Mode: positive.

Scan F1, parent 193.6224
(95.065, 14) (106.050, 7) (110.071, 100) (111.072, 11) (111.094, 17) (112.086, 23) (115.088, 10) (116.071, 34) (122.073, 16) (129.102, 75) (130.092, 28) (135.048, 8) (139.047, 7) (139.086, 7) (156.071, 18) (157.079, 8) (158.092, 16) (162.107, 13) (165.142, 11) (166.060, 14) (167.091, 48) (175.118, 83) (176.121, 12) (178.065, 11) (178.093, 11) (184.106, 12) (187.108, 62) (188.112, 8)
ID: Unassigned. Eluted at 1.0 min.

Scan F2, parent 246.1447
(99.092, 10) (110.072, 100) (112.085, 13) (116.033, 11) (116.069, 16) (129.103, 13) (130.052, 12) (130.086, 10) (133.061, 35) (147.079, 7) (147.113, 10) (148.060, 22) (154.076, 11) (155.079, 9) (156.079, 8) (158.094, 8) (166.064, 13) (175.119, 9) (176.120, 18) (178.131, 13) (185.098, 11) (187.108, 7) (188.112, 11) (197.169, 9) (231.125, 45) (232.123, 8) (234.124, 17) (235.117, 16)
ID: Ion C10H20N3O4+, likely [M+H]+ of C10H19N3O4; structure open. Eluted at 1.2 min.
Fragment ions: m/z 99.092 C5H11N2+; m/z 110.072 C5H8N3+; m/z 116.033 C4H6NO3+; m/z 130.052 C8H6N2+•; m/z 130.086 C6H12NO2+; m/z 133.061 C4H9N2O3+; m/z 147.113 C6H15N2O2+; m/z 148.060 C5H10NO4+; m/z 187.108 C8H15N2O3+

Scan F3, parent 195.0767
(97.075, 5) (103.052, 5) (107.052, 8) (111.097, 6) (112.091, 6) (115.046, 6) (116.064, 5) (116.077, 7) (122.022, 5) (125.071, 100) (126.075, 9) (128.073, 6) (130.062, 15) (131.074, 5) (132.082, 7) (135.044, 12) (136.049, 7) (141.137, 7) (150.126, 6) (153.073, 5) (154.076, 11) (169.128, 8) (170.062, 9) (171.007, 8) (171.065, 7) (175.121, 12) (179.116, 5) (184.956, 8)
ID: Ion C9H11N2O3+, likely [M+H]+ of C9H10N2O3; structure open. Eluted at 1.9 min.
Fragment ions: m/z 125.071 C6H9N2O+; m/z 135.044 C8H7O2+

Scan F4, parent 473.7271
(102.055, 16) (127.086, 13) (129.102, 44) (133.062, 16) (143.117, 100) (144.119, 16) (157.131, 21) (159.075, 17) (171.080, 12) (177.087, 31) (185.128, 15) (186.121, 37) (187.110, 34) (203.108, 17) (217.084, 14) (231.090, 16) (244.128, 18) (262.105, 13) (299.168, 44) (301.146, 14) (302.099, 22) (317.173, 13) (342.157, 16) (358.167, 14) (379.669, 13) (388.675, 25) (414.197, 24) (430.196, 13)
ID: By mass alone: 129.102 C6H13N2O+, 102.055 C4H8NO2+. Eluted at 2.0 min.

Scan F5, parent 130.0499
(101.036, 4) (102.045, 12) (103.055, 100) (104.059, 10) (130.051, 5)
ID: Best ion formula, uncertain: C5H8NO3+. This scan alone may not settle the call. Much of the strong signal is not assigned to this ion. Eluted at 2.6 min.

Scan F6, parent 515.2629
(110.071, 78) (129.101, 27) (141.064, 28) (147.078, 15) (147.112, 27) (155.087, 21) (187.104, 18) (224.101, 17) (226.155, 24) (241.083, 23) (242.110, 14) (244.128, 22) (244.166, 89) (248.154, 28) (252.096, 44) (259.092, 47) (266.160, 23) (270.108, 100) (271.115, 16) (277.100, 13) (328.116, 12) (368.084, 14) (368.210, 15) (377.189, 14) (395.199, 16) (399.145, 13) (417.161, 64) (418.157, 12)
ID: By mass alone: 147.112 C6H15N2O2+, 110.071 C5H8N3+. Eluted at 2.7 min.

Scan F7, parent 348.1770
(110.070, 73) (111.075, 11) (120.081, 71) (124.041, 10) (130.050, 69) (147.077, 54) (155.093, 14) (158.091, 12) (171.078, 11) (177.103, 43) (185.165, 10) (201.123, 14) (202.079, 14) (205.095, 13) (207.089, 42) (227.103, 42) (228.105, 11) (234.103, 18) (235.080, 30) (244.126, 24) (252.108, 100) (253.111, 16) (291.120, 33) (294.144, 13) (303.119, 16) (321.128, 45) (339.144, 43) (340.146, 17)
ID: Neutral losses: C2H7N to 303.119, 3 H2O to 294.144. By mass alone: 130.050 C5H8NO3+, 120.081 C8H10N+. Eluted at 2.8 min.

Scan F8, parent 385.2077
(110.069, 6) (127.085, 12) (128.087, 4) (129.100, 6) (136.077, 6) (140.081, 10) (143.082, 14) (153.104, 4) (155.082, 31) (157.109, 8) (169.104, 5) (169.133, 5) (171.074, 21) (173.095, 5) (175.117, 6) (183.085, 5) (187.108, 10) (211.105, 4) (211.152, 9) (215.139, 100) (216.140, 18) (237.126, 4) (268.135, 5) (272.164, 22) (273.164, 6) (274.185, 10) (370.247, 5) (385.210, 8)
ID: Best ion formula, uncertain: C17H29N4O6+. This scan alone may not settle the call. Eluted at 2.8 min.
Fragment ions: m/z 140.081 C6H10N3O+; m/z 143.082 C6H11N2O2+; m/z 155.082 C7H11N2O2+; m/z 157.109 C6H13N4O+; m/z 183.085 C6H15O6+; m/z 187.108 C8H15N2O3+; m/z 215.139 C10H19N2O3+; m/z 272.164 C15H20N4O+•; m/z 385.210 precursor

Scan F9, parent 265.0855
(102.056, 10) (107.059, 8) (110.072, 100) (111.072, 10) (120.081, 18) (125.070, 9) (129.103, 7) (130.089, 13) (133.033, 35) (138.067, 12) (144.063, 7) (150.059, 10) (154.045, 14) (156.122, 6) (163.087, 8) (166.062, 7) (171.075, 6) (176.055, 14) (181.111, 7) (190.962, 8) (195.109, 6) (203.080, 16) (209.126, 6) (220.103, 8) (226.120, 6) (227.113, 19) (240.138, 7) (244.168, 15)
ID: By mass alone: 129.103 C6H13N2O+, 120.081 C8H10N+, 102.056 C4H8NO2+. Eluted at 2.8 min.

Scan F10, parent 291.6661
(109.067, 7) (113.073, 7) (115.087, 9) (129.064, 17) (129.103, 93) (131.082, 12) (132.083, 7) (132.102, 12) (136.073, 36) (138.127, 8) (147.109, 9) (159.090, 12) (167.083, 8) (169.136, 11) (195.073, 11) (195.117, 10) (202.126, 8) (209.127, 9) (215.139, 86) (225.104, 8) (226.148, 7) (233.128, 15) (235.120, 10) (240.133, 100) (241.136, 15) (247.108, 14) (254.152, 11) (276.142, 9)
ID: No confident match or formula. Eluted at 2.9 min.

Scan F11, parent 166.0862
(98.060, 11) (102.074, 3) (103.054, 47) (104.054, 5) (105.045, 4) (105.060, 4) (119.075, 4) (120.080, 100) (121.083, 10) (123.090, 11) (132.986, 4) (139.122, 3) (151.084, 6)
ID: Ion C9H12NO2+, likely [M+H]+ of C9H11NO2; structure open. This scan alone may not settle the call. Eluted at 3.1 min.
Fragment ions: m/z 98.060 C5H8NO+; m/z 103.054 C8H7+; m/z 120.080 C8H10N+
Chance of each structure for C9H11NO2 [M+H]+: 0.17 Phenylalanine, NC(Cc1ccccc1)C(=O)O; 0.83 none of these

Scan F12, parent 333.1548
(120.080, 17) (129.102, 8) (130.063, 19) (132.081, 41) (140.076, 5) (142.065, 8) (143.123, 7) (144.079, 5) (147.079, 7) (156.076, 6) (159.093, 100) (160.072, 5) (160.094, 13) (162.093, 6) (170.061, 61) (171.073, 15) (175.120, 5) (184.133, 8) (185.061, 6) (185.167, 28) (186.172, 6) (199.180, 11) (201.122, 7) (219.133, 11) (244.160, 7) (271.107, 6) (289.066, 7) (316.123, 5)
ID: Ion C16H21N4O4+, likely [M+H]+ of C16H20N4O4; structure open. Eluted at 3.1 min.

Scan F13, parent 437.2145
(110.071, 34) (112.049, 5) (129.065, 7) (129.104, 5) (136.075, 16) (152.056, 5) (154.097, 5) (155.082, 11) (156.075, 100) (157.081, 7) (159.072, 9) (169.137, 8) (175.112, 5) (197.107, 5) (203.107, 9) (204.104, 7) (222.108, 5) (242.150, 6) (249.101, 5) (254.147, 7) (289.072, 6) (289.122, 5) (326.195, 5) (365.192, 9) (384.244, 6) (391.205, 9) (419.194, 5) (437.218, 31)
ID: By mass alone: 129.065 C5H9N2O2+, 110.071 C5H8N3+. Eluted at 3.1 min.

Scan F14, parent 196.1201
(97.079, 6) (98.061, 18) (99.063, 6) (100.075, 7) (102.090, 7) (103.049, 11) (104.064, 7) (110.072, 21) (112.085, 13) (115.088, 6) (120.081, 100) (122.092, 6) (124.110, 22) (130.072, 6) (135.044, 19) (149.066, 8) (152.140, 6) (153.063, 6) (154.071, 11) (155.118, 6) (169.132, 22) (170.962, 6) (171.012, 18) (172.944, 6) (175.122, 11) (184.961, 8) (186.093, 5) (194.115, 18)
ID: By mass alone: 155.118 C8H15N2O+, 120.081 C8H10N+. Eluted at 3.2 min.

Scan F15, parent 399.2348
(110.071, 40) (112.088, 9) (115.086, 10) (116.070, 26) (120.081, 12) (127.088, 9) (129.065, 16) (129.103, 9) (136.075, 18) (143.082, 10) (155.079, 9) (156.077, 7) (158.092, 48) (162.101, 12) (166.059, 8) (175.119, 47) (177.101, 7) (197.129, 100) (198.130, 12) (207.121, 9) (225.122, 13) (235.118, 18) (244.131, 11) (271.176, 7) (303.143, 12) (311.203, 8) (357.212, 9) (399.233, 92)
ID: Tentatively Pyroglutamylisoleucylarginine, CCC(C)C(NC(=O)C1CCC(=O)N1)C(=O)NC(CCCN=C(N)N)C(=O)O or a related isomer (C17H30N6O5, [M+H]+). Eluted at 3.4 min.
Fragment ions: m/z 110.071 C5H8N3+; m/z 112.088 C5H10N3+; m/z 115.086 C5H11N2O+; m/z 116.070 C5H10NO2+; m/z 120.081 C8H10N+; m/z 129.065 C5H9N2O2+; m/z 129.103 C6H13N2O+; m/z 136.075 C6H8N4+•; m/z 143.082 C6H11N2O2+; m/z 156.077 C6H10N3O2+; m/z 158.092 C6H12N3O2+; m/z 175.119 C6H15N4O2+; m/z 197.129 C10H17N2O2+; m/z 225.122 C9H15N5O2+•; m/z 271.176 C12H23N4O3+; m/z 311.203 C10H27N6O5+; m/z 357.212 C16H29N4O5+; m/z 399.233 precursor

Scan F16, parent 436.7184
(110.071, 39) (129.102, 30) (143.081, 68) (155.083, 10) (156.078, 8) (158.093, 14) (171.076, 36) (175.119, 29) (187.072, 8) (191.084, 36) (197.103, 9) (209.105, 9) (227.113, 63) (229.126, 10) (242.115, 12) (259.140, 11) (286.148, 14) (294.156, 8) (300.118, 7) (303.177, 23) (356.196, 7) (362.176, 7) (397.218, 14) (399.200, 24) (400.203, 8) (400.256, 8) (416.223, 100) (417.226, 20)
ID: By mass alone: 171.076 C7H11N2O3+, 143.081 C6H11N2O2+, 110.071 C5H8N3+. Eluted at 3.5 min.

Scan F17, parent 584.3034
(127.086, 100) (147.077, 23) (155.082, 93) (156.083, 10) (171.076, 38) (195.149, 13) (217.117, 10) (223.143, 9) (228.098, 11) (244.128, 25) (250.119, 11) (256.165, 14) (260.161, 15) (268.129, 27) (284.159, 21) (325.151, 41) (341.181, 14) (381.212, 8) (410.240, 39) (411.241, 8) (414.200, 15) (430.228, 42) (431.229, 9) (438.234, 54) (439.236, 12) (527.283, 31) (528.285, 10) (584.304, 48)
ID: Ion C25H42N7O9+, likely [M+H]+ of C25H41N7O9; structure open. Eluted at 3.7 min.
Fragment ions: m/z 127.086 C6H11N2O+; m/z 147.077 C5H11N2O3+; m/z 155.082 C7H11N2O2+; m/z 171.076 C7H11N2O3+; m/z 195.149 C11H19N2O+; m/z 223.143 C12H19N2O2+; m/z 228.098 C9H14N3O4+; m/z 250.119 C12H16N3O3+; m/z 256.165 C12H22N3O3+; m/z 414.200 C17H28N5O7+; m/z 430.228 C18H32N5O7+; m/z 438.234 C20H32N5O6+; m/z 527.283 C23H39N6O8+; m/z 584.304 precursor

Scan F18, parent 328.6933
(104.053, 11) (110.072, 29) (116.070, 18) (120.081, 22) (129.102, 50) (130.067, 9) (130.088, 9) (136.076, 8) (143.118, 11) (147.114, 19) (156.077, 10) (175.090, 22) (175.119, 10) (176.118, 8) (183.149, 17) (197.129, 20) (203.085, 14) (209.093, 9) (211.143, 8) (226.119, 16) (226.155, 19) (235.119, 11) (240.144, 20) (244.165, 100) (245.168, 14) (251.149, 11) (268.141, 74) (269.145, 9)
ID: By mass alone: 120.081 C8H10N+, 116.070 C5H10NO2+. Eluted at 3.8 min.

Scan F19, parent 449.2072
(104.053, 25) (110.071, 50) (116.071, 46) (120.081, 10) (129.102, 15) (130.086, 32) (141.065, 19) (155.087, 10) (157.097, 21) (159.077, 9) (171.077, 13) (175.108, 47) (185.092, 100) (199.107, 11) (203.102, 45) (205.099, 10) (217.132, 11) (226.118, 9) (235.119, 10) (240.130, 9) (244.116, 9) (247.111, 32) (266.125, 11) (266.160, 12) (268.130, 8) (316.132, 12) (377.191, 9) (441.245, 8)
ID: Tentatively CSCCC(NC(=O)C(NC(=O)C(N)C(C)O)C(C)O)C(=O)N1CCCC1C(=O)O or a related isomer (C18H32N4O7S, [M+H]+). Eluted at 3.8 min.
Fragment ions: m/z 104.053 C4H10NS+; m/z 110.071 C5H8N3+; m/z 116.071 C5H10NO2+; m/z 120.081 C8H10N+; m/z 129.102 C6H13N2O+; m/z 130.086 C6H12NO2+; m/z 155.087 C12H11+; m/z 157.097 C7H13N2O2+; m/z 159.077 C6H11N2O3+; m/z 171.077 C7H11N2O3+; m/z 175.108 C7H15N2O3+; m/z 185.092 C8H13N2O3+; m/z 199.107 C9H15N2O3+; m/z 203.102 C8H15N2O4+; m/z 226.118 C10H16N3O3+; m/z 244.116 C15H18NS+; m/z 247.111 C10H19N2O3S+; m/z 266.125 C10H20NO7+; m/z 266.160 C11H24NO6+; m/z 268.130 C12H18N3O4+; m/z 316.132 C13H22N3O4S+
Chance of each structure for C18H32N4O7S [M+H]+: 0.62 CSCCC(NC(=O)C(NC(=O)C(N)C(C)O)C(C)O)C(=O)N1CCCC1C(=O)O; 0.38 none of these

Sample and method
Species: Staphylococcus aureus
Instrument: maXis
Sample: medium: BHI with XAD16; setting: anaerobic; material: culture XAD16 extract; method: C18 reversed phase, maXis Q-TOF, ESI positive; treatment: monoculture; strain: JE2; extract: methanol-water (4:1)
Project: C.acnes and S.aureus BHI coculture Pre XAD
